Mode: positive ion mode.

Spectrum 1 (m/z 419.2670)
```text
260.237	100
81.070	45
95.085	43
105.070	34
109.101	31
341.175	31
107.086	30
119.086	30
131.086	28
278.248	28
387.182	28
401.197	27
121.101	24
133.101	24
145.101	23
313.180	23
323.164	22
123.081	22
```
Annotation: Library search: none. Formula: undetermined. Fragments with one fitting formula: 105.070 C8H9+, 95.085 C7H11+, 81.070 C6H9+. Observed at 505 s.

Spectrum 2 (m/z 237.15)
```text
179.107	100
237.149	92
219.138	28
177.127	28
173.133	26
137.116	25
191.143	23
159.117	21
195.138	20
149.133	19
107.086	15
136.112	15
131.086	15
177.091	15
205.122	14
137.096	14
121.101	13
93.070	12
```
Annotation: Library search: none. Formula: undetermined. Fragments with one fitting formula: 173.133 C13H17+, 159.117 C12H15+, 149.133 C11H17+. Observed at 495 s.

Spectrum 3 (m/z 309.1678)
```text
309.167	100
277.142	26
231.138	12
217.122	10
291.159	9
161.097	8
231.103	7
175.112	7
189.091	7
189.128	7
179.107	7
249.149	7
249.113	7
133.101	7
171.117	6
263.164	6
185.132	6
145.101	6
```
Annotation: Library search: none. Formula: undetermined. Fragments with one fitting formula: 171.117 C13H15+, 133.101 C10H13+. Observed at 495 s.

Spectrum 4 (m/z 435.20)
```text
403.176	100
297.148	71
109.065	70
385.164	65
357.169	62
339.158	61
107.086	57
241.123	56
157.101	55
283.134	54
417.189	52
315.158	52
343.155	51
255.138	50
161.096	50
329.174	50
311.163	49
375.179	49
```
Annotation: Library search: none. Formula: undetermined. Fragments with one fitting formula: 109.065 C7H9O+, 107.086 C8H11+. Observed at 496 s.

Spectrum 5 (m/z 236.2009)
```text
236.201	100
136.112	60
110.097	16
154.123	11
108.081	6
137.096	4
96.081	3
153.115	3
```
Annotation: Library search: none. Formula: undetermined. Fragments with one fitting formula: 154.123 C9H16NO+, 136.112 C9H14N+, 110.097 C7H12N+. Observed at 496 s.

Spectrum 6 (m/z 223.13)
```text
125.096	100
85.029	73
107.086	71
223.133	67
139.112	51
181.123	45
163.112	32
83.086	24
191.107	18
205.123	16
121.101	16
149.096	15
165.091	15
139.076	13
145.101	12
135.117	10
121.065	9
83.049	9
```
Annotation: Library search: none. Formula: undetermined. Fragments with one fitting formula: 139.112 C9H15O+, 125.096 C8H13O+, 85.029 C4H5O2+. Observed at 474 s.

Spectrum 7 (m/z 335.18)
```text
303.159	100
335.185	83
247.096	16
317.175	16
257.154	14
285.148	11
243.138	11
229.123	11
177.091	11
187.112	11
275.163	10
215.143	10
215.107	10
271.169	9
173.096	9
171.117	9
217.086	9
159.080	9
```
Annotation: Likely calcium adduct ion: CaC14H33NO3S+. Observed at 497 s.

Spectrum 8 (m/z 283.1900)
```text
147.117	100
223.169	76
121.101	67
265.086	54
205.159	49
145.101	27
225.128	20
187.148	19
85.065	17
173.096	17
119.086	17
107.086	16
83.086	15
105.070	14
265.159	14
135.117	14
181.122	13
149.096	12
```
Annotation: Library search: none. Formula: undetermined. Fragments with one fitting formula: 147.117 C11H15+, 121.101 C9H13+, 85.065 C5H9O+. Observed at 499 s.

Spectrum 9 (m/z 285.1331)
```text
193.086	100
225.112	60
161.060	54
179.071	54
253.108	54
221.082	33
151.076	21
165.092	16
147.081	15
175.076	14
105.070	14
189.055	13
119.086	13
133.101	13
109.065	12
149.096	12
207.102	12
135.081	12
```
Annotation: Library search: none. Formula: undetermined. Fragments with one fitting formula: 133.101 C10H13+, 119.086 C9H11+, 105.070 C8H9+. Observed at 486 s.

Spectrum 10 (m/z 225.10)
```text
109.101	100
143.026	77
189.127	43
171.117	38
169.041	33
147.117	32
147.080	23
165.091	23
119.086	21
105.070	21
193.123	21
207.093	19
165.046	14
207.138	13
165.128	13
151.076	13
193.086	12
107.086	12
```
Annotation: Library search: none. Formula: undetermined. Fragments with one fitting formula: 119.086 C9H11+, 109.101 C8H13+, 105.070 C8H9+. Observed at 494 s.

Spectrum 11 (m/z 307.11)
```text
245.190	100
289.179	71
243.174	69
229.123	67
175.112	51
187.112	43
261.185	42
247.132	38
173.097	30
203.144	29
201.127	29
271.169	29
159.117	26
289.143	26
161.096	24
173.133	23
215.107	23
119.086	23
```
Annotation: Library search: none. Formula: undetermined. Fragments with one fitting formula: 173.133 C13H17+, 159.117 C12H15+, 119.086 C9H11+. Observed at 499 s.

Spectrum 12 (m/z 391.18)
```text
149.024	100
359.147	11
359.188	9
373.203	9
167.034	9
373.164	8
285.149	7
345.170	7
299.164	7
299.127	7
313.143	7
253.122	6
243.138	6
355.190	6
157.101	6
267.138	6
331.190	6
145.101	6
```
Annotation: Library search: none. Formula: undetermined. Observed at 500 s.

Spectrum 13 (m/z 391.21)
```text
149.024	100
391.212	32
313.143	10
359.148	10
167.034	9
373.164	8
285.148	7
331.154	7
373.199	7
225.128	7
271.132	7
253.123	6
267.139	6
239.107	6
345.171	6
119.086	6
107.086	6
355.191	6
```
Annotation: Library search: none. Formula: undetermined. Fragments with one fitting formula: 119.086 C9H11+, 107.086 C8H11+. Observed at 490 s.

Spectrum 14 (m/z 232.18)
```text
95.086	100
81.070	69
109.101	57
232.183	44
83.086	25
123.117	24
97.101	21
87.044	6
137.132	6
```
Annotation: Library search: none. Formula: undetermined. Fragments with one fitting formula: 109.101 C8H13+, 95.086 C7H11+, 81.070 C6H9+. Observed at 490 s.

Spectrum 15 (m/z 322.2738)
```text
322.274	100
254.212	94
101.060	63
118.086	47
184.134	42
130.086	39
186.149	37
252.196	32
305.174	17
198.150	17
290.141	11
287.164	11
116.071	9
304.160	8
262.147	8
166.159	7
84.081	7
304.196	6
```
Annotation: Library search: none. Formula: undetermined. Fragments with one fitting formula: 130.086 C6H12NO2+, 118.086 C5H12NO2+, 101.060 C5H9O2+. Observed at 482 s.

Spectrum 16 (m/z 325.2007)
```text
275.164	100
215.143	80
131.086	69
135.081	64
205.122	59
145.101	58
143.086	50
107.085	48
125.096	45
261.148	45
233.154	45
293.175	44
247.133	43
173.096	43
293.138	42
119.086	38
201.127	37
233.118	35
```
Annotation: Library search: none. Formula: undetermined. Fragments with one fitting formula: 135.081 C9H11O+, 131.086 C10H11+, 107.085 C8H11+. Observed at 494 s.

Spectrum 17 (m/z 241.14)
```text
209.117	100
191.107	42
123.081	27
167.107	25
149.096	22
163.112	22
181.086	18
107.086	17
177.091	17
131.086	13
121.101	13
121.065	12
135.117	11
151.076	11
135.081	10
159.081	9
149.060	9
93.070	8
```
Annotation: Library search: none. Formula: undetermined. Observed at 475 s.

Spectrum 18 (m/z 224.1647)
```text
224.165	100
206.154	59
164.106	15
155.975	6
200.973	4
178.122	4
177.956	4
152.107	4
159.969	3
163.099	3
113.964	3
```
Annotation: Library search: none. Formula: undetermined. Fragments with one fitting formula: 152.107 C9H14NO+. Observed at 479 s.

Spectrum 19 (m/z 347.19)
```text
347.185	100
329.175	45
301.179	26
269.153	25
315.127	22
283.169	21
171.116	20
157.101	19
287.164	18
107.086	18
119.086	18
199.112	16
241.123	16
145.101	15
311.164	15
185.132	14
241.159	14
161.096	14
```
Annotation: Likely calcium adduct ion: CaC16H34NO2Cl+. Observed at 488 s.

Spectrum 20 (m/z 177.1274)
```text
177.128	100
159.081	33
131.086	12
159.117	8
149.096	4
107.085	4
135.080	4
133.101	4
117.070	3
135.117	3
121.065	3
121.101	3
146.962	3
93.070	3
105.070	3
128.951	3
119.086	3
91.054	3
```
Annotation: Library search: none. Formula: undetermined. Fragments with one fitting formula: 159.117 C12H15+, 149.096 C10H13O+, 131.086 C10H11+. Observed at 471 s.

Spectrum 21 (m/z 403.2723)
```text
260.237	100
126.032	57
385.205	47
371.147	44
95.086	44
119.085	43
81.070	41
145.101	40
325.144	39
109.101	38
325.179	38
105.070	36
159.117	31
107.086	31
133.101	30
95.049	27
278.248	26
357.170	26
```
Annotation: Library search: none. Formula: undetermined. Fragments with one fitting formula: 119.085 C9H11+, 95.086 C7H11+, 81.070 C6H9+. Observed at 504 s.

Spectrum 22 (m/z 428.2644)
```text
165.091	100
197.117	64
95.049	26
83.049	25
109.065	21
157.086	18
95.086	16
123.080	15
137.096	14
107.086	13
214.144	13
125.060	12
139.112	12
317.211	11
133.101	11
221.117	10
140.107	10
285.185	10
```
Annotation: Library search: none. Formula: undetermined. Fragments with one fitting formula: 109.065 C7H9O+, 95.049 C6H7O+, 83.049 C5H7O+. Observed at 506 s.

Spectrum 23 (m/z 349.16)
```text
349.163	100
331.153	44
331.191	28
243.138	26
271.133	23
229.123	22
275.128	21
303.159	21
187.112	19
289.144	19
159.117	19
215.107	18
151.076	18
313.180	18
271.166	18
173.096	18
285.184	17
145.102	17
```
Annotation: Likely calcium adduct ion: CaC14H31NO4S+. Observed at 471 s.

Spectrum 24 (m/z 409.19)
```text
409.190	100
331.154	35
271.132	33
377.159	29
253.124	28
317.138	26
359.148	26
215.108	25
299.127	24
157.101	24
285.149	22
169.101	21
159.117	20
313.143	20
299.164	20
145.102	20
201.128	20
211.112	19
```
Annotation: Likely calcium adduct ion: CaC17H36NO5Cl+. Observed at 484 s.

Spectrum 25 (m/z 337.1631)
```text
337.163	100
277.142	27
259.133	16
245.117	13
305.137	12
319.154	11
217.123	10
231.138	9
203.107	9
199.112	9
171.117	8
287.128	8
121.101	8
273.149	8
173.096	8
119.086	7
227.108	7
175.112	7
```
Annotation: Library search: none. Formula: undetermined. Fragments with one fitting formula: 171.117 C13H15+, 121.101 C9H13+, 119.086 C9H11+. Observed at 495 s.

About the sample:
Source given for the study: environmental samples
MS platform: Q Exactive
This injection: extract: PPL solid-phase extraction, methanol elution; latitude and longitude as deposited: 34.85 N, 121.43 W; material: seawater dissolved organic matter; method: C18 reverse phase, positive ESI, Q Exactive
Title: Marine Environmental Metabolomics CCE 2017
